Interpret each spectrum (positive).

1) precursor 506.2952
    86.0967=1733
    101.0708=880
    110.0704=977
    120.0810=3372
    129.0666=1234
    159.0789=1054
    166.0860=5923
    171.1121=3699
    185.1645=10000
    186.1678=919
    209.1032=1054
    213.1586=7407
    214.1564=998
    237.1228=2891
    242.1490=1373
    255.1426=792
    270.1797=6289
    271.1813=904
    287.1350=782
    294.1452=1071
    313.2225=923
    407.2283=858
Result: Ion C25H40N5O6+, likely [M+H]+ of C25H39N5O6; structure open. Class: Polypeptides. Estimated probability 0.88. RT = 217 s.
Annotated peaks: 407.2283 C20H31N4O5+ (loss of C5H9NO) | 313.2225 C15H29N4O3+ | 294.1452 C14H20N3O4+ | 287.1350 C11H19N4O5+ | 270.1797 C13H24N3O3+ | 242.1490 C11H20N3O3+ | 237.1228 C12H17N2O3+ | 213.1586 C11H21N2O2+ | 209.1032 C9H13N4O2+ | 185.1645 C10H21N2O+ | 171.1121 C8H15N2O2+ | 166.0860 C9H12NO2+ | 159.0789 C9H9N3+• | 129.0666 C5H9N2O2+ | 120.0810 C8H10N+ | 110.0704 C5H8N3+ | 101.0708 C4H9N2O+ | 86.0967 C5H12N+

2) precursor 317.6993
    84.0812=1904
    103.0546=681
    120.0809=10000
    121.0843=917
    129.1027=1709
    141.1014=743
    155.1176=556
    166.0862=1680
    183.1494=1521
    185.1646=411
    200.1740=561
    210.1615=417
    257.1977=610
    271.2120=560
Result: Low-mass fragments fit 103.0546 C8H7+, 84.0812 C5H10N+. RT = 205 s

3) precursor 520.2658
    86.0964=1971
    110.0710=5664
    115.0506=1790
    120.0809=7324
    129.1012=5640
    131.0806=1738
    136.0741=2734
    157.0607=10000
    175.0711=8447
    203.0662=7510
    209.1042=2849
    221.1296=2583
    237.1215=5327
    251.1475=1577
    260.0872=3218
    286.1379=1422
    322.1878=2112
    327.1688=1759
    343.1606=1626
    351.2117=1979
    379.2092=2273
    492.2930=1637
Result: Low-mass fragments fit 157.0607 C6H9N2O3+, 131.0806 C5H11N2O2+, 120.0809 C8H10N+, 110.0710 C5H8N3+, 86.0964 C5H12N+. RT = 212 s

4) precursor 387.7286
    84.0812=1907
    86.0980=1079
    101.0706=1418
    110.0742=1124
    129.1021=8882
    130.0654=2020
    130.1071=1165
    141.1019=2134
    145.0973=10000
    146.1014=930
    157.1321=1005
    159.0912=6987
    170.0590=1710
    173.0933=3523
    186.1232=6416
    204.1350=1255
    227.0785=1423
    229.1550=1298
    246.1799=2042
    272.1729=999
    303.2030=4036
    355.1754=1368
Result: Low-mass fragments fit 159.0912 C10H11N2+, 145.0973 C6H13N2O2+, 141.1019 C7H13N2O+, 130.0654 C9H8N+, 129.1021 C6H13N2O+, 101.0706 C4H9N2O+, 84.0812 C5H10N+. RT = 214 s

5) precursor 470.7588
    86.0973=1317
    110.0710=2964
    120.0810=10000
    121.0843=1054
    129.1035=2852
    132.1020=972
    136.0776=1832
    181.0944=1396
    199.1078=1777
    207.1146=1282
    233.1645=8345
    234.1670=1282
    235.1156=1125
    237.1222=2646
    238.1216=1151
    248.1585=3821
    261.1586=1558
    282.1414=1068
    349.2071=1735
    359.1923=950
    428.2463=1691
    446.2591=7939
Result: Low-mass fragments fit 132.1020 C6H14NO2+, 120.0810 C8H10N+, 110.0710 C5H8N3+. RT = 215 s

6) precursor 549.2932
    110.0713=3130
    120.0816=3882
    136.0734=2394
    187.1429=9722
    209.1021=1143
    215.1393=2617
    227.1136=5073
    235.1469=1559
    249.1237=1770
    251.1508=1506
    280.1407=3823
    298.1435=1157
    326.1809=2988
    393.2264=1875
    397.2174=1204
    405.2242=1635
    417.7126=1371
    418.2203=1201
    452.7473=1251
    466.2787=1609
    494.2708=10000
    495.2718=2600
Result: No annotation. RT = 222 s

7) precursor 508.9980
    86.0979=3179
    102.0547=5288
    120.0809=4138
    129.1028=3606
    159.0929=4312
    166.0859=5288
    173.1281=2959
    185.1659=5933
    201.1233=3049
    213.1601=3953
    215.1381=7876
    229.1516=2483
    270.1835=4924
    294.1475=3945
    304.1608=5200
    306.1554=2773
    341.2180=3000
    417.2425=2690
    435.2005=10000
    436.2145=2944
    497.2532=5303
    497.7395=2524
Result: Low-mass fragments fit 120.0809 C8H10N+, 102.0547 C4H8NO2+. RT = 212 s

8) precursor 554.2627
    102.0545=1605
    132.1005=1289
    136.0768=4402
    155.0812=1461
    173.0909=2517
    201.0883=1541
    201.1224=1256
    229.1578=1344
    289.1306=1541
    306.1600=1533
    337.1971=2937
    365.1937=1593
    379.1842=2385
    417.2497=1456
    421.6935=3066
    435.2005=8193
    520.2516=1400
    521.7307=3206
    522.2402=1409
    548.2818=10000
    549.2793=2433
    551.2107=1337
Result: Low-mass fragments fit 155.0812 C7H11N2O2+, 102.0545 C4H8NO2+. RT = 206 s

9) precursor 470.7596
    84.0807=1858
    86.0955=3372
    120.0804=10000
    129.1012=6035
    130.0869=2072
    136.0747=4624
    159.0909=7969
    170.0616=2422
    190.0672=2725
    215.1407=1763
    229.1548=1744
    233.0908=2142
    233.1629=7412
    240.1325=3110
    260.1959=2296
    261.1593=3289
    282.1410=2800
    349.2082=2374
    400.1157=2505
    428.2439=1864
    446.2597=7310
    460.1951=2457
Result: Low-mass fragments fit 159.0909 C10H11N2+, 120.0804 C8H10N+, 86.0955 C5H12N+, 84.0807 C5H10N+. RT = 207 s

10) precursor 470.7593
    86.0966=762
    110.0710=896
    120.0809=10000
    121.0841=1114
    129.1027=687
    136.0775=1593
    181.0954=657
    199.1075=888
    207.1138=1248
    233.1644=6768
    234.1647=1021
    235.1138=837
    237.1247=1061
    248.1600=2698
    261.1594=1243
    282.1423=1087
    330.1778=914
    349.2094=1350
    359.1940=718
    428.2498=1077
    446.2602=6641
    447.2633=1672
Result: Low-mass fragments fit 129.1027 C6H13N2O+, 120.0809 C8H10N+, 110.0710 C5H8N3+, 86.0966 C5H12N+. RT = 216 s

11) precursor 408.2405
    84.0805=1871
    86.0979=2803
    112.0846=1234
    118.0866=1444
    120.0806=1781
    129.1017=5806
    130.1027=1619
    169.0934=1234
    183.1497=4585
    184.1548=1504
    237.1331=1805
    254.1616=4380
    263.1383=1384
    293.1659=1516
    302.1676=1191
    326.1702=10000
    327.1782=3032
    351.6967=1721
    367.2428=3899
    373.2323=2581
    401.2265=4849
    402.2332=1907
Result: Low-mass fragments fit 120.0806 C8H10N+, 118.0866 C5H12NO2+, 84.0805 C5H10N+. RT = 223 s

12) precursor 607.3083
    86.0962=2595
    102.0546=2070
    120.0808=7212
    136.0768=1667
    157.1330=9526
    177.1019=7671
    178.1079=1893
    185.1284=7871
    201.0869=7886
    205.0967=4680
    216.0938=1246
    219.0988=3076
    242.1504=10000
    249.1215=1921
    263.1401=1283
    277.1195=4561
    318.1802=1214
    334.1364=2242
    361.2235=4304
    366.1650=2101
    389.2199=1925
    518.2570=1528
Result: Ion C28H43N6O9+, likely [M+H]+ of C28H42N6O9; structure open. Estimated probability 0.80. RT = 213 s.
Annotated peaks: 366.1650 C17H24N3O6+ | 361.2235 C19H29N4O3+ | 318.1802 C17H24N3O3+ | 277.1195 C15H13N6+ | 263.1401 C17H17N3+• | 242.1504 C11H20N3O3+ | 219.0988 C9H11N6O+ | 205.0967 C11H13N2O2+ | 201.0869 C8H13N2O4+ | 185.1284 C9H17N2O2+ | 177.1019 C10H13N2O+ | 157.1330 C8H17N2O+ | 120.0808 C8H10N+ | 102.0546 C4H8NO2+ | 86.0962 C5H12N+
Candidates for C28H42N6O9 [M+H]+, with the chance of each: 0.11 CC(C)CC(NC(=O)C(C)N)C(=O)NCC(=O)NC(Cc1ccccc1)C(=O)NC(CCC(=O)O)C(=O)NC(C)C(=O)O (in silico) | 0.89 something else

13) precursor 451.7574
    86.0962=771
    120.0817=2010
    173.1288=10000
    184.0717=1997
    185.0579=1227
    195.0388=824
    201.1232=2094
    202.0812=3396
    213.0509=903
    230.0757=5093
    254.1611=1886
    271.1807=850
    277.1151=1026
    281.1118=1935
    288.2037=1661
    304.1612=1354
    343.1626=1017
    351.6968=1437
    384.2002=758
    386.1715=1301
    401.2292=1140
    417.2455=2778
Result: Low-mass fragments fit 86.0962 C5H12N+. RT = 223 s

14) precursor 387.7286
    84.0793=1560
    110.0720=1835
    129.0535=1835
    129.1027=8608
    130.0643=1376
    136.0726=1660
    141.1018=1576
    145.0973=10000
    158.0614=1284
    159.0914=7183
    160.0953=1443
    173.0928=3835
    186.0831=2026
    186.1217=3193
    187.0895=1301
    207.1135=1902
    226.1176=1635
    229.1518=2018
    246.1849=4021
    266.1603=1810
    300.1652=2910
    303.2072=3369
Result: Low-mass fragments fit 159.0914 C10H11N2+, 145.0973 C6H13N2O2+, 130.0643 C9H8N+, 129.1027 C6H13N2O+. RT = 212 s

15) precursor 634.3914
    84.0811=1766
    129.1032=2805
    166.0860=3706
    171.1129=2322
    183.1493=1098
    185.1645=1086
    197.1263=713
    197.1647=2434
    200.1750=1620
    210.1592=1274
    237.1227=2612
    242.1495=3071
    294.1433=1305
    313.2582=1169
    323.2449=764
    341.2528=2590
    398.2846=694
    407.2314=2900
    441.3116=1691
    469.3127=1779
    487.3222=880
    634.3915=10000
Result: Low-mass fragments fit 84.0811 C5H10N+. RT = 205 s

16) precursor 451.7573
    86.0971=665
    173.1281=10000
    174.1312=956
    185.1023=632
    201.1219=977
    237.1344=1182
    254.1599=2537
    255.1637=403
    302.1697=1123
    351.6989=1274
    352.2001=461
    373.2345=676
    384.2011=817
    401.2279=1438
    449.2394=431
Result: Low-mass fragments fit 173.1281 C8H17N2O2+, 86.0971 C5H12N+. RT = 226 s

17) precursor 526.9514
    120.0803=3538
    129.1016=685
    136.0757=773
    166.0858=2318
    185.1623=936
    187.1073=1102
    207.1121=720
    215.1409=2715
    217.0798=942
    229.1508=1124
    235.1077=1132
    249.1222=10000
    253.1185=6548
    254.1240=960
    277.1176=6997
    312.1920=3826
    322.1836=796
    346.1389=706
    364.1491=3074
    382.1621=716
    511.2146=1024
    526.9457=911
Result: Low-mass fragments fit 136.0757 C8H10NO+, 120.0803 C8H10N+. RT = 203 s

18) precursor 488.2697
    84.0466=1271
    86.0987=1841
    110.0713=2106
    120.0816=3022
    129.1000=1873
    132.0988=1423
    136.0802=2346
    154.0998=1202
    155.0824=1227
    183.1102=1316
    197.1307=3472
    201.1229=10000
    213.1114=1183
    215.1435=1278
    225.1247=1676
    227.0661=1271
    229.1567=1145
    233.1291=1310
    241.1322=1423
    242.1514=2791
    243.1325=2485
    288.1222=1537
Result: Ion C21H38N5O8+, likely [M+H]+ of C21H37N5O8; structure open. A better scan would help confirm this. Estimated probability 0.88. RT = 208 s.
Annotated peaks: 241.1322 C15H17N2O+ | 233.1291 C13H17N2O2+ | 229.1567 C14H19N3+• | 227.0661 C9H11N2O5+ | 225.1247 C14H15N3+• | 215.1435 C15H19O+ | 213.1114 C11H17O4+ | 201.1229 C9H17N2O3+ | 183.1102 C7H13N5O+• | 120.0816 C8H10N+ | 110.0713 C5H8N3+

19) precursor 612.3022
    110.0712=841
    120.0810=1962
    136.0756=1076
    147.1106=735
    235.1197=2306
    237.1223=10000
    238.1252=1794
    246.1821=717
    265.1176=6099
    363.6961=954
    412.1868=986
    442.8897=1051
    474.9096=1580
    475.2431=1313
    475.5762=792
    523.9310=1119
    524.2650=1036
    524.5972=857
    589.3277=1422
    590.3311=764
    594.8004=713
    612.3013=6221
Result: Low-mass fragments fit 136.0756 C8H10NO+, 120.0810 C8H10N+, 110.0712 C5H8N3+. RT = 216 s

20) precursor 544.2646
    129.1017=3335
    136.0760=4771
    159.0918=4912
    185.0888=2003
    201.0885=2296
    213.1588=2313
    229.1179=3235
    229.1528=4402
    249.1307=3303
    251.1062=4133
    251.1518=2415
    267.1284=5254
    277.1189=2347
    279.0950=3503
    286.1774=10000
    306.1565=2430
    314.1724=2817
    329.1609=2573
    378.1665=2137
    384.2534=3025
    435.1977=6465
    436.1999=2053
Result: Low-mass fragments fit 159.0918 C10H11N2+, 136.0760 C8H10NO+. RT = 209 s

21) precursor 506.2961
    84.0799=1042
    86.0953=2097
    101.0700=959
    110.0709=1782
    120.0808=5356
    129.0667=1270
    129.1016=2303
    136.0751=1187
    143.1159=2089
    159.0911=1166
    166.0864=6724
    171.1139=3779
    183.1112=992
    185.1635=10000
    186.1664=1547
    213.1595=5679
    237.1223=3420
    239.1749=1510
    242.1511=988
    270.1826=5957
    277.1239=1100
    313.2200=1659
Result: Ion C25H40N5O6+, likely [M+H]+ of C25H39N5O6; structure open. Class: Polypeptides. Estimated probability 0.86. RT = 215 s.
Annotated peaks: 239.1749 C13H23N2O2+ | 237.1223 C12H17N2O3+ | 213.1595 C11H21N2O2+ | 166.0864 C9H12NO2+ | 159.0911 C10H11N2+ | 136.0751 C8H10NO+ | 129.1016 C6H13N2O+ | 129.0667 C5H9N2O2+ | 120.0808 C8H10N+ | 110.0709 C5H8N3+ | 101.0700 C4H9N2O+ | 84.0799 C5H10N+

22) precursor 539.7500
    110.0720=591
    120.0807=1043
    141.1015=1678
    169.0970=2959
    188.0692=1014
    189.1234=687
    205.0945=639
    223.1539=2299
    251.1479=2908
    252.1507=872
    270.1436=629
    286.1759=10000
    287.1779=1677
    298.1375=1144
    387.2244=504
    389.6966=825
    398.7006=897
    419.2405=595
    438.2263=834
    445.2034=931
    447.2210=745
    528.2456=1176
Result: Low-mass fragments fit 169.0970 C8H13N2O2+, 120.0807 C8H10N+. RT = 216 s

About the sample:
Organism or sample type: Homo sapiens
Instrument: maXis
This injection: method: Bruker maXis Impact II, C18 reversed-phase LC-MS/MS; clinical group: cystic fibrosis; extract: ethyl acetate and methanol; material: sputum
Data set: Longitudinal CF Sputum Samples
Tags: Cystic Fibrosis
Accession: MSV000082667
